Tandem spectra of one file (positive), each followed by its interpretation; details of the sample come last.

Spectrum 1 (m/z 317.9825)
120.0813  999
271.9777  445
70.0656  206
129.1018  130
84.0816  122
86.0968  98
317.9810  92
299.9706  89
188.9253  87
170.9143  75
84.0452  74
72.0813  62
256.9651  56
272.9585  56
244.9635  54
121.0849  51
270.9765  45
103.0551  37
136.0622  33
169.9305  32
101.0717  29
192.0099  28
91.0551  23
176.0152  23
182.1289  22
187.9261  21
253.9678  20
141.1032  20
Mass differences fit CH2O2 to 271.9777. Low-mass fragments fit 86.0968 C5H12N+, 84.0816 C5H10N+, 84.0452 C4H6NO+, 72.0813 C4H10N+, 70.0656 C4H8N+.

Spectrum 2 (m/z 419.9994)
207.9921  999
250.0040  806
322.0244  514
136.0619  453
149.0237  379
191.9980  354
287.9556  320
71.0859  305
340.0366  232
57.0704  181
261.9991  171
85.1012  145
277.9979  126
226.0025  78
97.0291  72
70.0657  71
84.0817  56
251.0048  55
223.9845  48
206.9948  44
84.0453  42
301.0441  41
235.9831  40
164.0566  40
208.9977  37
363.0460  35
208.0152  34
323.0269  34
Mass differences fit H3PO4 to 322.0244. Low-mass fragments fit 97.0291 C5H5O2+, 85.1012 C6H13+, 84.0817 C5H10N+, 71.0859 C5H11+, 70.0657 C4H8N+, 57.0704 C4H9+.

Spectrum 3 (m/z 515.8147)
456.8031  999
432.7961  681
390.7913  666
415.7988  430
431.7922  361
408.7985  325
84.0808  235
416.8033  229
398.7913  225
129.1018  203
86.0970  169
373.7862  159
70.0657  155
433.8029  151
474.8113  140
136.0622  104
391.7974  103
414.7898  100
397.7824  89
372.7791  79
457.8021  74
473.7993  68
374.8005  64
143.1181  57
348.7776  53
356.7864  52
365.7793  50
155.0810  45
Likely inorganic or metal-containing ion. (p = 0.80).

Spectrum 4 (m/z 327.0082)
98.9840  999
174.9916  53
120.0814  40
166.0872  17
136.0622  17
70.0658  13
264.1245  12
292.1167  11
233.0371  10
Best ion formula, uncertain: C9H19Cl3O4P+. Likely class: Organic phosphoric acids and derivatives. This scan alone may not settle the call. (p = 0.86).
Structure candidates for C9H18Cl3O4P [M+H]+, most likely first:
Tris(1-chloro-2-propyl)phosphate, CC(CCl)OP(=O)(OC(C)CCl)OC(C)CCl: 28%
Tris(2-chloropropyl) phosphate, CC(Cl)COP(=O)(OCC(C)Cl)OCC(C)Cl: 3%
other: 69%

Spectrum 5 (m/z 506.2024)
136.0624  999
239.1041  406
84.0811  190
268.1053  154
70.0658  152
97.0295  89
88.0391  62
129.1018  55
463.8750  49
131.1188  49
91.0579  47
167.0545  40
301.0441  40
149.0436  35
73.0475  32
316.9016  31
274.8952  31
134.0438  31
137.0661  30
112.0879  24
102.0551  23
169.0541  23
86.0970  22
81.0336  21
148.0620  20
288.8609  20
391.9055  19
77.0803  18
Low-mass fragments fit 136.0624 C5H6N5+, 88.0391 C3H6NO2+, 84.0811 C5H10N+, 70.0658 C4H8N+.

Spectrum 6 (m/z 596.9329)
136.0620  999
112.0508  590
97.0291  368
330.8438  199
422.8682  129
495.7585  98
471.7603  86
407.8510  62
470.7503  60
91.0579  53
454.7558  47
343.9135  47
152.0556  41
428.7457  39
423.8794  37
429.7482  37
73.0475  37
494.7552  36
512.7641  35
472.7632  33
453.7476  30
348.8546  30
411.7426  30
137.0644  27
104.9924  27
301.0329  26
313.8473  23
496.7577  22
Low-mass fragments fit 136.0620 C5H6N5+, 112.0508 C4H6N3O+, 97.0291 C5H5O2+.

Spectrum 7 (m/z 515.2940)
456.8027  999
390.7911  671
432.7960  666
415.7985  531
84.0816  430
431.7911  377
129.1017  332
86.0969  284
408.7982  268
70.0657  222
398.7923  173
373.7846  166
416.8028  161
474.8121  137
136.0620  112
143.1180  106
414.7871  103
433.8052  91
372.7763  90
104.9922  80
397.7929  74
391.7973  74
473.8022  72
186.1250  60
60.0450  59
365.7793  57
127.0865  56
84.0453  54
Low-mass fragments fit 136.0620 C5H6N5+, 86.0969 C5H12N+, 84.0816 C5H10N+, 84.0453 C4H6NO+, 70.0657 C4H8N+, 60.0450 C2H6NO+.

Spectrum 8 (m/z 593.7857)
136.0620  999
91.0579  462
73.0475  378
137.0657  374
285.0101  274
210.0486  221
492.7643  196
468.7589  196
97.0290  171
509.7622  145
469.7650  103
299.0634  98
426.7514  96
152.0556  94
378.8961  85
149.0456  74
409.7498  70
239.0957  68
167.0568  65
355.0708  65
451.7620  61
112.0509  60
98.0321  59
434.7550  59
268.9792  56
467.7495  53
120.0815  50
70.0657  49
Low-mass fragments fit 167.0568 C6H7N4O2+, 136.0620 C5H6N5+, 112.0509 C4H6N3O+, 97.0290 C5H5O2+.

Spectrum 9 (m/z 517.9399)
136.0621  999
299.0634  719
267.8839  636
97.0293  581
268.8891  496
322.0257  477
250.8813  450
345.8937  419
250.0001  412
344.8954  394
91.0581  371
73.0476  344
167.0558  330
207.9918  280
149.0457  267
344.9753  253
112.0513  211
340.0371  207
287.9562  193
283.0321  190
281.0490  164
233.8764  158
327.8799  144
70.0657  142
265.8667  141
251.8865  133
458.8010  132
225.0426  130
Low-mass fragments fit 136.0621 C5H6N5+, 112.0513 C4H6N3O+, 97.0293 C5H5O2+, 70.0657 C4H8N+.

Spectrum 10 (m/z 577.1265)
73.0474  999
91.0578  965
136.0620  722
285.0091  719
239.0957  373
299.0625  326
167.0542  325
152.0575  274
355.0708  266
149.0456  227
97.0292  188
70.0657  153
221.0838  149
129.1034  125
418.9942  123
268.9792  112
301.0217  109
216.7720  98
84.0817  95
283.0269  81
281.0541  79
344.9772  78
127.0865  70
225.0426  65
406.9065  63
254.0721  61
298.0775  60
Likely siloxane background ion. (p = 0.95).

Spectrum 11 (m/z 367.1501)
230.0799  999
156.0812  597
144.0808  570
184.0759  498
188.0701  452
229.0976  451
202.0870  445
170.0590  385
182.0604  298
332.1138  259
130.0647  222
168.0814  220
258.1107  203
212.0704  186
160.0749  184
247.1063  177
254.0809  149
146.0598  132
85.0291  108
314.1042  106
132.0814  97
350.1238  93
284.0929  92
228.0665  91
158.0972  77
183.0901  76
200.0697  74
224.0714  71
Mass differences fit H2O + NH3 to 332.1138. Low-mass fragments fit 158.0972 C11H12N+, 156.0812 C11H10N+, 144.0808 C10H10N+, 132.0814 C9H10N+, 85.0291 C4H5O2+.

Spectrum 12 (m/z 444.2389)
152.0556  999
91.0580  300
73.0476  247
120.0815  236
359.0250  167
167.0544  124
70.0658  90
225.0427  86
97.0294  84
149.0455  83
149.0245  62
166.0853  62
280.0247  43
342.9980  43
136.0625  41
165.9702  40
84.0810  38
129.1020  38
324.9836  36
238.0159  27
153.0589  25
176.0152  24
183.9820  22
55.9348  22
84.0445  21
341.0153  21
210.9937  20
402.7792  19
Low-mass fragments fit 120.0815 C8H10N+, 97.0294 C5H5O2+, 70.0658 C4H8N+.

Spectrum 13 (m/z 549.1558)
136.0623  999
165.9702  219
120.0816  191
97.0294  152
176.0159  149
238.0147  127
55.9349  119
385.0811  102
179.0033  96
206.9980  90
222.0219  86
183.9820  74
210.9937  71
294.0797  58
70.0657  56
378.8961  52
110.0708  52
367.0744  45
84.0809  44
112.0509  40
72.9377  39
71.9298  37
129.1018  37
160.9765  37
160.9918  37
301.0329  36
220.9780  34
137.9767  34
Low-mass fragments fit 136.0623 C5H6N5+, 120.0816 C8H10N+, 97.0294 C5H5O2+, 70.0657 C4H8N+.

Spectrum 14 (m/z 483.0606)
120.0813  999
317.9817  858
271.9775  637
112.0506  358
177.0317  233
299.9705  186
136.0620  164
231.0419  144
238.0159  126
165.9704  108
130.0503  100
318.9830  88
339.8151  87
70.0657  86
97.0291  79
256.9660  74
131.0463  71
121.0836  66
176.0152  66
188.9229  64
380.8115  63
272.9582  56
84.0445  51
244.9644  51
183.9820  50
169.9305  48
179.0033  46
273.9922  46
Low-mass fragments fit 136.0620 C5H6N5+, 130.0503 C5H8NO3+, 120.0813 C8H10N+, 112.0506 C4H6N3O+, 97.0291 C5H5O2+, 84.0445 C4H6NO+, 70.0657 C4H8N+.

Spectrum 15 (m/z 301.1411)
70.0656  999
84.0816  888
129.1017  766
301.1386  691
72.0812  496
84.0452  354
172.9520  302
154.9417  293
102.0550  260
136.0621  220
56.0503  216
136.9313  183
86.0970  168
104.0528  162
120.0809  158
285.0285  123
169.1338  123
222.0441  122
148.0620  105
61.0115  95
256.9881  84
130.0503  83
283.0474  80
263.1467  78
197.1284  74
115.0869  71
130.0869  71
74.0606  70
Low-mass fragments fit 148.0620 C6H6N5+, 136.0621 C5H6N5+, 130.0869 C6H12NO2+, 130.0503 C5H8NO3+, 120.0809 C8H10N+, 115.0869 C5H11N2O+, 102.0550 C4H8NO2+, 86.0970 C5H12N+, 84.0816 C5H10N+, 84.0452 C4H6NO+, 74.0606 C3H8NO+, 72.0812 C4H10N+, 70.0656 C4H8N+.

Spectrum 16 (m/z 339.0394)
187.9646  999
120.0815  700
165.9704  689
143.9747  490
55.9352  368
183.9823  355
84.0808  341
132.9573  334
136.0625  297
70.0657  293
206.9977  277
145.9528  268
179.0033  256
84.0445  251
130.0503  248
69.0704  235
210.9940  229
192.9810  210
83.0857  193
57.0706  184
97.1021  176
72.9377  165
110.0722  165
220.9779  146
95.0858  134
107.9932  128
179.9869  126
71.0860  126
Reads as iron adduct ion (FeC11H15N4O5+). (p = 0.67).

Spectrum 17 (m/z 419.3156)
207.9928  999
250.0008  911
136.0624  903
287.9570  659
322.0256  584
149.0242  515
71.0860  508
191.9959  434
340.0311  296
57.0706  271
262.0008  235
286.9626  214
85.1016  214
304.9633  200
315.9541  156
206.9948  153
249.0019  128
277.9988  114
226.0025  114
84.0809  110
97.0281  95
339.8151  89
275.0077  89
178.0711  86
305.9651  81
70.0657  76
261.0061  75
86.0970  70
Low-mass fragments fit 136.0624 C5H6N5+, 86.0970 C5H12N+, 85.1016 C6H13+, 84.0809 C5H10N+, 71.0860 C5H11+, 70.0657 C4H8N+, 57.0706 C4H9+.

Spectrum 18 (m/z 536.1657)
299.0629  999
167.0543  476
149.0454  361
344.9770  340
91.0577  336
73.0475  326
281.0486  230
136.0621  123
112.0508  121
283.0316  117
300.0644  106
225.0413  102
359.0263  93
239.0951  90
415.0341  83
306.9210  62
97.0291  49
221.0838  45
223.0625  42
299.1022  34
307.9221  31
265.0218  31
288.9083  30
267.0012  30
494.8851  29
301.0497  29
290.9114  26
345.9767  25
Low-mass fragments fit 149.0454 C5H9O5+, 136.0621 C5H6N5+, 112.0508 C4H6N3O+.

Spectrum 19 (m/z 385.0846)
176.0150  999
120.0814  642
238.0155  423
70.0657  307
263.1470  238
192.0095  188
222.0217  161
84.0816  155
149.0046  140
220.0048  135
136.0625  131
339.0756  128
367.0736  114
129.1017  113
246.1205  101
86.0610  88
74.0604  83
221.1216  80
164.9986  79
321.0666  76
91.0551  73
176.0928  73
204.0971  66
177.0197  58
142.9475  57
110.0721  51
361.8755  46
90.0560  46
Low-mass fragments fit 136.0625 C5H6N5+, 120.0814 C8H10N+, 110.0721 C5H8N3+, 91.0551 C7H7+, 84.0816 C5H10N+, 74.0604 C3H8NO+, 70.0657 C4H8N+.

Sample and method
Study organism: Rattus norvegicus
Instrument: Thermo Q Exactive HF-X Orbitrap
Run details: method: positive ion mode, reversed phase HSS T3; chromatography: Reversed phase; ACQUITY UPLC HSS T3 (100 x 2.1mm,1.8um); material: Rat H9C2 cell line
Data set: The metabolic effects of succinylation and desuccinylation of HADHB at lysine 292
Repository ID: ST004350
